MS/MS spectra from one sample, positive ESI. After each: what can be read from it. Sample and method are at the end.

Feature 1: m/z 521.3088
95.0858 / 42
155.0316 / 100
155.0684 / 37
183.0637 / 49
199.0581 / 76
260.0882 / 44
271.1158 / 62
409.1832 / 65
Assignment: Tentative composition C27H46NaO8+. A better scan would help confirm this. (p = 0.75). RT 19.7 min.
Peaks:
  95.0858 = C7H11+
  155.0316 = C5H8NaO4+
  155.0684 = C6H12NaO3+
  183.0637 = C7H12NaO4+
  199.0581 = C7H12NaO5+
  271.1158 = C11H20NaO6+
  409.1832 = C19H30NaO8+ (C8H16 lost)

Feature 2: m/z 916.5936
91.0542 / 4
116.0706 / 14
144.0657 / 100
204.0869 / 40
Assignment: By mass alone: 144.0657 C6H10NO3+, 116.0706 C5H10NO2+. No confident formula. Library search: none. RT 20.5 min.

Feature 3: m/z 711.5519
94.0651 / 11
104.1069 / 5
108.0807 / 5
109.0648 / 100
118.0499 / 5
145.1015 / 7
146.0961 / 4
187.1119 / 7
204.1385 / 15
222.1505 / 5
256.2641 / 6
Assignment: Ranked ion formulas (unconfirmed): C40H75N2O8+ (score 0.76, explains 92%). Under C40H75N2O8+: peaks explained: 256.2641 C16H34NO+, 204.1385 C13H18NO+, 187.1119 C13H15O+, 146.0961 C10H12N+, 145.1015 C11H13+, 118.0499 C4H8NO3+, 109.0648 C7H9O+, 108.0807 C7H10N+, 104.1069 C5H14NO+, 94.0651 C6H8N+. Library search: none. RT 20.6 min.

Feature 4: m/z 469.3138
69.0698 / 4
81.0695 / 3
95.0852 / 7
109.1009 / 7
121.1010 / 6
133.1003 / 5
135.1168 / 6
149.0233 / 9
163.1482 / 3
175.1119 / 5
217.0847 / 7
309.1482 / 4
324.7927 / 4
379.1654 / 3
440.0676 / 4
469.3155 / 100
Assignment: Tentative composition C24H46NaO7+. This ion alone may not settle the call. (p = 0.81). RT 20.8 min.
Peaks:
  69.0698 = C5H9+
  81.0695 = C6H9+
  95.0852 = C7H11+
  109.1009 = C8H13+
  121.1010 = C9H13+
  133.1003 = C10H13+
  135.1168 = C10H15+
  149.0233 = C8H5O3+
  163.1482 = C12H19+
  175.1119 = C12H15O+
  469.3155 = C24H46NaO7+ precursor

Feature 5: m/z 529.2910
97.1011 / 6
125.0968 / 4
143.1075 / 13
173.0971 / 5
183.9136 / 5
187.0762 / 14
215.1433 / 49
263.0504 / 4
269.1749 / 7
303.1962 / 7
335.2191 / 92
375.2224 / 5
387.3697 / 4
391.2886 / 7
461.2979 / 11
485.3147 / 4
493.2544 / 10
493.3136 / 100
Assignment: Precursor loses HCl to 493.3136. By mass alone: 97.1011 C7H13+. No confident formula. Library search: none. RT 20.8 min.

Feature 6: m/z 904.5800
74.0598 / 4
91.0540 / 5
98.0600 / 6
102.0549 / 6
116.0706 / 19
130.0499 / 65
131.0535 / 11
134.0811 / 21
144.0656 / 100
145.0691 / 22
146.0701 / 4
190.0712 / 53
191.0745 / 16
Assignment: By mass alone: 144.0656 C6H10NO3+, 134.0811 C5H12NO3+, 130.0499 C5H8NO3+, 116.0706 C5H10NO2+, 102.0549 C4H8NO2+, 98.0600 C5H8NO+. No confident formula. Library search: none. RT 21.2 min.

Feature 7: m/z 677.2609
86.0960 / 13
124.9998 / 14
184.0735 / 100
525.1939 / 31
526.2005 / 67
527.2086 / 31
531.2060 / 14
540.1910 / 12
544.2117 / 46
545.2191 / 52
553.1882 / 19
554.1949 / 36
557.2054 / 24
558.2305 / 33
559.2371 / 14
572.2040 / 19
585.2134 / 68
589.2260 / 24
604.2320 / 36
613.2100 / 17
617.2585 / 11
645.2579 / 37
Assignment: Precursor loses C5H8O4 to 545.2191. By mass alone: 86.0960 C5H12N+. No confident formula. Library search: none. RT 22.0 min.

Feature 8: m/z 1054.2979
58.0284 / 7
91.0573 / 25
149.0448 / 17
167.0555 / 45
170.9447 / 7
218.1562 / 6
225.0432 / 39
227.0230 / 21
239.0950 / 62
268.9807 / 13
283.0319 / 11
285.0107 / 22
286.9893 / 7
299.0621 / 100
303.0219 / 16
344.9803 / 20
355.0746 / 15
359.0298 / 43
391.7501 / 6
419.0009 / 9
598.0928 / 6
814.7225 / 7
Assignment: Likely siloxane background ion. (p = 0.95). RT 23.2 min.

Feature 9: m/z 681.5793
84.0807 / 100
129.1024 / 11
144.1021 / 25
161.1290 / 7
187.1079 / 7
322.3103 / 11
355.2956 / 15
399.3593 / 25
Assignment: Tentative composition C40H77N2O6+. (p = 0.66). RT 23.8 min.
Peaks:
  84.0807 = C5H10N+
  129.1024 = C6H13N2O+
  144.1021 = C7H14NO2+
  161.1290 = C7H17N2O2+
  187.1079 = C8H15N2O3+
  322.3103 = C21H40NO+
  355.2956 = C20H39N2O3+
  399.3593 = C23H47N2O3+

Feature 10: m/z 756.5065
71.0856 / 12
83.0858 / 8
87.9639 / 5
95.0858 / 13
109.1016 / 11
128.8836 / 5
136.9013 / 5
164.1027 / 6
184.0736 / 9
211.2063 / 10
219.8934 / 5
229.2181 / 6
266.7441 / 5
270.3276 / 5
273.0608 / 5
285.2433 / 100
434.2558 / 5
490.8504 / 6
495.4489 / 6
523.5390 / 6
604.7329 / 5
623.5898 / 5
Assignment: By mass alone: 109.1016 C8H13+, 95.0858 C7H11+, 83.0858 C6H11+, 71.0856 C5H11+. No confident formula. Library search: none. RT 24.3 min.

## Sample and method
Source given for the study: environmental samples
Acquired on: Q Exactive
Preparation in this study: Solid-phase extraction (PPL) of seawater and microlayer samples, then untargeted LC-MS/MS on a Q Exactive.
Extract: solid-phase extraction (PPL)
Setting: seaspray mesocosm
Material: total organic matter
Data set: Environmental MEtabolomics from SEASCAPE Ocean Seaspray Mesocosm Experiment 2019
